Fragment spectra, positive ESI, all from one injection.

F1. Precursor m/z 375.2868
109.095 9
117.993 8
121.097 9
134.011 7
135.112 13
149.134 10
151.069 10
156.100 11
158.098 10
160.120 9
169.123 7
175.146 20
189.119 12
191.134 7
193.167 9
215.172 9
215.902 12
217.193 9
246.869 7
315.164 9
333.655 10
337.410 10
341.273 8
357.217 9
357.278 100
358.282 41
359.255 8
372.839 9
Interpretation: Composition C24H39O3+; not identified further. A better scan would help confirm this. Eluted at 5.2 min.

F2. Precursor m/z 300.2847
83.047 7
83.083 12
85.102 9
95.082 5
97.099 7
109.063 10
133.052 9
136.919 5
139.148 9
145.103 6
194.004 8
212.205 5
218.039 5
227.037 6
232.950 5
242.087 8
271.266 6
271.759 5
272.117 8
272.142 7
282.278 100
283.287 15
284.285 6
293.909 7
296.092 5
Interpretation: Fragments with one fitting formula: 85.102 C6H13+. Eluted at 5.4 min.

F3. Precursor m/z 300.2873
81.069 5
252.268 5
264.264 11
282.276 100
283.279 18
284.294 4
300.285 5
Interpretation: Composition C18H38NO2+; not identified further. A better scan would help confirm this. Eluted at 5.6 min.

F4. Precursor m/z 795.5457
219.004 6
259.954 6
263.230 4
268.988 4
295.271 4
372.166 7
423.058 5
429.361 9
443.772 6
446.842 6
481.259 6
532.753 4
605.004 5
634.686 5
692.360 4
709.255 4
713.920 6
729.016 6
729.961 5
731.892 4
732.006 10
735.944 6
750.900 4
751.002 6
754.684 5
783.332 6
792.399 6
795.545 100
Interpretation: Tentative composition C39H80NaO14+. Another ion of the same compound would help confirm this. Eluted at 5.6 min.

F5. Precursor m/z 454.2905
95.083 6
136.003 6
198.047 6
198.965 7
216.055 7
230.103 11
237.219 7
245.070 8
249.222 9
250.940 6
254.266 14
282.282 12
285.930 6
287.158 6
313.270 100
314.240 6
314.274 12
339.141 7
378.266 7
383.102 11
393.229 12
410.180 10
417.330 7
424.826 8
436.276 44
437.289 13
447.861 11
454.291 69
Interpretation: Tentative composition C21H45NO7P+. Eluted at 5.9 min.

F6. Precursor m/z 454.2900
216.066 10
282.276 20
283.283 12
313.022 5
313.274 100 C19H37O3+
314.278 15
327.341 4
342.898 5
383.130 5
392.212 4
393.232 9
395.258 5 C19H40O6P+ (C2H5NO lost)
436.283 27 C21H43NO6P+ (H2O lost)
445.679 4
454.290 45 C21H45NO7P+ (precursor)
Interpretation: Probably LPE 16:0, C21H44NO7P, as [M+H]+. A better scan would help confirm this. Eluted at 5.9 min.

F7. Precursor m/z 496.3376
104.106 4
106.033 5
134.962 5
147.116 5
148.940 6
177.131 4
184.036 7 C4H11NO5P+
184.073 100 C5H15NO4P+
185.072 7
202.948 5
241.054 5
302.921 4
311.199 5 C14H32O5P+
343.164 5
403.215 6
404.895 6
440.001 5
444.531 4
466.100 5
466.541 4
473.243 5
481.239 4
493.235 4
494.334 6
496.332 30
Interpretation: Tentative composition C24H51NO7P+. Class: Glycerophospholipids. Eluted at 5.9 min.

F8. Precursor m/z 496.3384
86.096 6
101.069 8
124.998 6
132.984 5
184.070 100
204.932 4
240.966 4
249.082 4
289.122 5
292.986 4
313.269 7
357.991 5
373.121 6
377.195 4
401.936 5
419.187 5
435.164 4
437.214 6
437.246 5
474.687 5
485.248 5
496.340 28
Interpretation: Composition C24H51NO7P+; not identified further. Eluted at 5.9 min.

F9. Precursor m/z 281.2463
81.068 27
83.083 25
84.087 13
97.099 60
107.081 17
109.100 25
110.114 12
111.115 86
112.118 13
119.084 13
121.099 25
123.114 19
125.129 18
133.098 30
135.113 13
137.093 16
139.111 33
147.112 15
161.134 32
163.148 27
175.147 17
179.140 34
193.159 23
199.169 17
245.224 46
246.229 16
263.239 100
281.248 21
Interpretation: Composition C18H33O2+; not identified further. A better scan would help confirm this. Some main peaks are unassigned, so the spectrum may be mixed. Eluted at 6.0 min.

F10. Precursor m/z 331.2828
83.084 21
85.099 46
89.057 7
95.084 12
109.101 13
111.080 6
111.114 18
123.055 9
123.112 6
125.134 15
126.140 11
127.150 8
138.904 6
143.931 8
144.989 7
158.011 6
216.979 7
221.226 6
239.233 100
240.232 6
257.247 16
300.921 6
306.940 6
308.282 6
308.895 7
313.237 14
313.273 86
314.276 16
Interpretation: Tentative composition C19H39O4+. Some main peaks are unassigned, so the spectrum may be mixed. Eluted at 6.0 min.

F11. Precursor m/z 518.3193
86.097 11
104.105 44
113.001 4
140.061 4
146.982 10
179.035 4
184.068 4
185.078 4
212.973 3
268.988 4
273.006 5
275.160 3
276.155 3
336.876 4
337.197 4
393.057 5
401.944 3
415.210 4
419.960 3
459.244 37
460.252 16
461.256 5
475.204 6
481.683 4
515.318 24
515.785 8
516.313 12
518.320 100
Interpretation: Tentative composition C24H50NNaO7P+. Eluted at 6.1 min.

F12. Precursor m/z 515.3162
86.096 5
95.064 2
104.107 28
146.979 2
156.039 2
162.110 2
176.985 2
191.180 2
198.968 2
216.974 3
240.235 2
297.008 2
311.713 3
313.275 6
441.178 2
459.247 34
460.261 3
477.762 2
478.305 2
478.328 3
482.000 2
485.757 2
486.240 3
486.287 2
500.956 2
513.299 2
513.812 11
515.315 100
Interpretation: Fragments with one fitting formula: 104.107 C5H14NO+, 86.096 C5H12N+. Eluted at 6.1 min.

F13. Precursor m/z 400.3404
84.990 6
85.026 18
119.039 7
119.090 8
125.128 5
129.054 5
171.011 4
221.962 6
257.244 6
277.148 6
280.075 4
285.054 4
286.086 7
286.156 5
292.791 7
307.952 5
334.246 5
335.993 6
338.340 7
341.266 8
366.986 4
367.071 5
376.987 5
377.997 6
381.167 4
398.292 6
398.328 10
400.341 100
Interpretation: Composition C23H46NO4+; not identified further. A better scan would help confirm this. Eluted at 6.2 min.

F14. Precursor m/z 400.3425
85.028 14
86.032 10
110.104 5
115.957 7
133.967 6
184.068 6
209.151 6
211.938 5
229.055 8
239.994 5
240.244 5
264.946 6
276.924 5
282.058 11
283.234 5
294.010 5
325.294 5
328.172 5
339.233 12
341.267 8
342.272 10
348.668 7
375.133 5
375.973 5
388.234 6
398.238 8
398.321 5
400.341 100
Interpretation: Tentative composition C23H46NO4+. Eluted at 6.2 min.

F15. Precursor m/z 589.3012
109.065 7 C7H9O+
164.918 7
180.099 15 C5H14N3O4+
181.109 6 C8H13N4O+
188.106 7
225.098 16 C9H13N4O3+
255.147 12 C16H19N2O+
299.138 100 C17H19N2O3+
300.141 14
301.153 21
303.171 24 C17H23N2O3+
304.173 22
312.144 6 C15H22NO6+
331.128 10 C17H19N2O5+
344.987 6
378.792 5
425.681 12
448.275 8 C31H34N3+
464.220 20
498.179 6
499.166 6
518.289 14 C32H40NO5+ (CHN3O lost)
519.312 10
524.034 6
526.234 6 C31H32N3O5+ (C2H9NO lost)
544.552 11
560.573 6
587.281 7
Interpretation: Tentative composition C33H41N4O6+. Class: Tetrapyrroles and derivatives. Eluted at 6.2 min.

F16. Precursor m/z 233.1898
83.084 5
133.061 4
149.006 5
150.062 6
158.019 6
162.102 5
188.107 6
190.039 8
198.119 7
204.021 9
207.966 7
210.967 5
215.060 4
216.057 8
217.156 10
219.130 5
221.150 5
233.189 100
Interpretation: Tentative composition C16H25O+. A better scan would help confirm this. Eluted at 6.3 min.

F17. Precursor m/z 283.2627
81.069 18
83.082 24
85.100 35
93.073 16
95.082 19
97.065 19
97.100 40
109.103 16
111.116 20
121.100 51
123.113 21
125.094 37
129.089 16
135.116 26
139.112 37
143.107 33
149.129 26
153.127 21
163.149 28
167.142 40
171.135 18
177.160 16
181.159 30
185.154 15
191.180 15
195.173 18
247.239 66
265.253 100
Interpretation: Composition C18H35O2+; not identified further. Eluted at 6.3 min.

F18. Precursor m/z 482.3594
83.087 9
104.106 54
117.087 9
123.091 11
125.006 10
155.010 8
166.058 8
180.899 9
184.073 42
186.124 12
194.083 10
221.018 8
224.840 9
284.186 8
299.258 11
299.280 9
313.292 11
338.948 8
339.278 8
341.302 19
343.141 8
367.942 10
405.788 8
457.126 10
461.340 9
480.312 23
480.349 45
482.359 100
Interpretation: Composition C24H53NO6P+; not identified further. A better scan would help confirm this. Eluted at 6.5 min.

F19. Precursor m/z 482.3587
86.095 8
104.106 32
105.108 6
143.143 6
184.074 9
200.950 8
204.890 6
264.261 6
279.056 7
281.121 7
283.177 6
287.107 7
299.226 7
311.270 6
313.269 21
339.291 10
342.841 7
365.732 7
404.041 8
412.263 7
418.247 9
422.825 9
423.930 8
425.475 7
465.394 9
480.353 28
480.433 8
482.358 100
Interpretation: Composition C24H53NO6P+; not identified further. A better scan would help confirm this. Eluted at 6.6 min.

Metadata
Organism: Homo sapiens
Acquired on: impact
Study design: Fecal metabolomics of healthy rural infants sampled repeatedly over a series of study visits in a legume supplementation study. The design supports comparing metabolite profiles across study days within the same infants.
Extract: ethanol-water (9:1)
Clinical group: healthy
Time: day 2
Material: feces
Method: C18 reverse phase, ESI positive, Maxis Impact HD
Title: Malawi Legume Study
Tags: Stool, metabolomics
MassIVE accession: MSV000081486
